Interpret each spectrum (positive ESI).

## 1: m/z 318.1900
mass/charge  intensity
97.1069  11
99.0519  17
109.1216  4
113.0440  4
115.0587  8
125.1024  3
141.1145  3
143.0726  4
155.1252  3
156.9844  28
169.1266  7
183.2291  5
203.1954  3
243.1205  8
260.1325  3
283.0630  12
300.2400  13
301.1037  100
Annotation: The ion is C15H28NO6+. A better scan would help confirm this. Much of the strong signal is not assigned to this ion. tR 60 s.

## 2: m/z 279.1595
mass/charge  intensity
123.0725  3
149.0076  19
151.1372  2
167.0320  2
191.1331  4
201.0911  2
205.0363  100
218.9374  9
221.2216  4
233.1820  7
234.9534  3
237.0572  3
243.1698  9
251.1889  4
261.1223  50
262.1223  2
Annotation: The ion is C16H23O4+. A better scan would help confirm this. Much of the strong signal is not assigned to this ion. tR 55 s.

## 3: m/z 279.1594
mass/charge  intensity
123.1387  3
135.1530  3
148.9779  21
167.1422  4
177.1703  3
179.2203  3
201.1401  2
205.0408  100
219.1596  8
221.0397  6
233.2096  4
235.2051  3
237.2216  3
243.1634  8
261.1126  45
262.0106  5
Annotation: The ion is C16H23O4+. A better scan would help confirm this. Much of the strong signal is not assigned to this ion. tR 103 s.

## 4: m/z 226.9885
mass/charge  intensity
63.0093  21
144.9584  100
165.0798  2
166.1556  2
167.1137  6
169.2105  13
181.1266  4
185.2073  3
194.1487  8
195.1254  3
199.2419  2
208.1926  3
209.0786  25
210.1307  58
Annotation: Likely inorganic or metal-containing ion. A better scan would help confirm this. Estimated probability 0.66. tR 168 s.

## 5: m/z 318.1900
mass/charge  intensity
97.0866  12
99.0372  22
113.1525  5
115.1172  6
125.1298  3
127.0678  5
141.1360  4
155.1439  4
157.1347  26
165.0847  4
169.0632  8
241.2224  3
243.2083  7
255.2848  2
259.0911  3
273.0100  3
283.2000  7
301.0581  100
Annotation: The ion is C15H28NO6+. A better scan would help confirm this. Much of the strong signal is not assigned to this ion. tR 98 s.

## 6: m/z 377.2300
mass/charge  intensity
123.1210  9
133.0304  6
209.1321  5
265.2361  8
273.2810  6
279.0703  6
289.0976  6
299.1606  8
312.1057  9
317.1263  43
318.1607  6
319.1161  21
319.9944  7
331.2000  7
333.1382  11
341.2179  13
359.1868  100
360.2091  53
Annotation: Best ion formula, uncertain: C20H34NaO5+. A better scan would help confirm this. Much of the strong signal is not assigned to this ion. tR 62 s.

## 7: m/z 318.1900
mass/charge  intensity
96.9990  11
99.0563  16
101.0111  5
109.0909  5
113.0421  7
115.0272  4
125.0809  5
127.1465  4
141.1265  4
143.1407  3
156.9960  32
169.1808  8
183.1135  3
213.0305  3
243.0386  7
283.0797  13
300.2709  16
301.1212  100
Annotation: The ion is C15H28NO6+. A better scan would help confirm this. Much of the strong signal is not assigned to this ion. tR 22 s.

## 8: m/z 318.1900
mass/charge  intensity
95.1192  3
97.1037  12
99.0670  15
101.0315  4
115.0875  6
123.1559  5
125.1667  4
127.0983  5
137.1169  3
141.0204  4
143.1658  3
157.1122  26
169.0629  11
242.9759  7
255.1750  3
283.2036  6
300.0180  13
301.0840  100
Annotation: The ion is C15H28NO6+. A better scan would help confirm this. Much of the strong signal is not assigned to this ion. tR 121 s.

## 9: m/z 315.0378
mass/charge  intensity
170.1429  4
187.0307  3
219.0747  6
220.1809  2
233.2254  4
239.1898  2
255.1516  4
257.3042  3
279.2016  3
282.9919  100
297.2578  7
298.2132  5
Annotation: Best ion formula, uncertain: C7H18NaO8P2+. A better scan would help confirm this. tR 158 s.

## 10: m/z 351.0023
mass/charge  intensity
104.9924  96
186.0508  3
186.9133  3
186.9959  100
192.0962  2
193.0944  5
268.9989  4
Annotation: Reads as salt cluster ion (C8H12O8Na5+). Estimated probability 0.97. tR 162 s.

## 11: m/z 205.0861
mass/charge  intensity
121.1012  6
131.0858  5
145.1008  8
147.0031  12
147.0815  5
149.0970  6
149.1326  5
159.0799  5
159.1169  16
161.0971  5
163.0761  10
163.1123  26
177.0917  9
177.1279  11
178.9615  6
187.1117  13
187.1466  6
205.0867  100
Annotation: Best ion formula, uncertain: C12H13O3+. A better scan would help confirm this. tR 110 s.

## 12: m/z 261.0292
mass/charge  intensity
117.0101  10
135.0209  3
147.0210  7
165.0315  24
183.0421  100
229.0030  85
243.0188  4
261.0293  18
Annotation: Likely metal adduct ion. Estimated probability 0.72. tR 143 s.

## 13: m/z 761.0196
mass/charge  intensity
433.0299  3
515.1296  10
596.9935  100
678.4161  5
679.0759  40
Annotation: Reads as salt cluster ion (C18H27O18Na10+). A better scan would help confirm this. Estimated probability 0.84. tR 165 s.

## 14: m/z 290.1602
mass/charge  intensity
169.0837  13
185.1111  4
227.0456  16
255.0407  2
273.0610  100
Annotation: The ion is C13H24NO6+. A better scan would help confirm this. Much of the strong signal is not assigned to this ion. tR 123 s.

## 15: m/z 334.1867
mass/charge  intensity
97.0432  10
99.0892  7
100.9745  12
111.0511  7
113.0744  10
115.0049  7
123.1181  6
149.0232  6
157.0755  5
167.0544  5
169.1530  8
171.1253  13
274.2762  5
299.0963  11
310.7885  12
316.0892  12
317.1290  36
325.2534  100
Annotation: The ion is C15H28NO7+. A better scan would help confirm this. Much of the strong signal is not assigned to this ion. tR 130 s.

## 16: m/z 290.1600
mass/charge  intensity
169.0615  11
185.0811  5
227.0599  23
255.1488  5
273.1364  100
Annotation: The ion is C13H24NO6+. A better scan would help confirm this. tR 100 s.

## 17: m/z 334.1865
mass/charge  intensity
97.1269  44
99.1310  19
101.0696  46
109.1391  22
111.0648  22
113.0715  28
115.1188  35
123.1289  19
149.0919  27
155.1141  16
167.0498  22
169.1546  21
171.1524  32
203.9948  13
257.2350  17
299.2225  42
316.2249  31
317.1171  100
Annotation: Low-mass fragments fit 149.0919 C5H13N2O3+, 113.0715 C5H9N2O+. tR 54 s.

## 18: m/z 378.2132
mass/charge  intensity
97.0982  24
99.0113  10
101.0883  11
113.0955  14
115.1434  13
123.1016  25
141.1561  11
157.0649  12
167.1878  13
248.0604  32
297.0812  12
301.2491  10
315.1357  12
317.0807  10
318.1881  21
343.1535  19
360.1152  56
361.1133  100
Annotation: Best ion formula, uncertain: C17H32NO8+. A better scan would help confirm this. Much of the strong signal is not assigned to this ion. tR 71 s.

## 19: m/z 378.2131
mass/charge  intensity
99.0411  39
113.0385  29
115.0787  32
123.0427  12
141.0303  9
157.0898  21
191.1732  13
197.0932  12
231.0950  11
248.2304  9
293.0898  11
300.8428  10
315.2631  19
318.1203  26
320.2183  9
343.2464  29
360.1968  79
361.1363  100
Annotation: Best ion formula, uncertain: C17H32NO8+. A better scan would help confirm this. Much of the strong signal is not assigned to this ion. tR 46 s.

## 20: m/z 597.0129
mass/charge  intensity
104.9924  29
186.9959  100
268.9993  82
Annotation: Reads as salt cluster ion (C14H21O14Na8+). Estimated probability 0.94. tR 161 s.

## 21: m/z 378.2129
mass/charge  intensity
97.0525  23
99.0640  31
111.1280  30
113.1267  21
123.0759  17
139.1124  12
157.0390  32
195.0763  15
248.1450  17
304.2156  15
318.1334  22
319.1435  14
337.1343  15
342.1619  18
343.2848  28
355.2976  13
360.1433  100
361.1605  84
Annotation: Best ion formula, uncertain: C17H32NO8+. A better scan would help confirm this. Much of the strong signal is not assigned to this ion. tR 119 s.

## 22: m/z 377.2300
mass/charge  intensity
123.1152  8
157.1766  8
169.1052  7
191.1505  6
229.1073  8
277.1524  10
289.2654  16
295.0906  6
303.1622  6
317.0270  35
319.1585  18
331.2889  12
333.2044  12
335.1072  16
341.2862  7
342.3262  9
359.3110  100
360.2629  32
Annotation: Best ion formula, uncertain: C20H34NaO5+. A better scan would help confirm this. Much of the strong signal is not assigned to this ion. tR 106 s.

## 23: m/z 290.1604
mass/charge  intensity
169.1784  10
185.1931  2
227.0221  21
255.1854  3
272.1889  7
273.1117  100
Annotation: The ion is C13H24NO6+. A better scan would help confirm this. Much of the strong signal is not assigned to this ion. tR 50 s.

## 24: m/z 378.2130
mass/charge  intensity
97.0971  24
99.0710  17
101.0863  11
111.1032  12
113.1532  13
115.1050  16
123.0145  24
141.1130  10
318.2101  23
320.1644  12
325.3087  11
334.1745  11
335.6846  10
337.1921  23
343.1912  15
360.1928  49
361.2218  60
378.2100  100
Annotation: Best ion formula, uncertain: C17H32NO8+. A better scan would help confirm this. Much of the strong signal is not assigned to this ion. tR 96 s.

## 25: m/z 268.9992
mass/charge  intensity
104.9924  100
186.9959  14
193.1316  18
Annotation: Reads as salt cluster ion (C6H9O6Na4+). A better scan would help confirm this. Estimated probability 0.95. tR 166 s.

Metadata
Mass spectrometer: LTQ Velos ETD
Sample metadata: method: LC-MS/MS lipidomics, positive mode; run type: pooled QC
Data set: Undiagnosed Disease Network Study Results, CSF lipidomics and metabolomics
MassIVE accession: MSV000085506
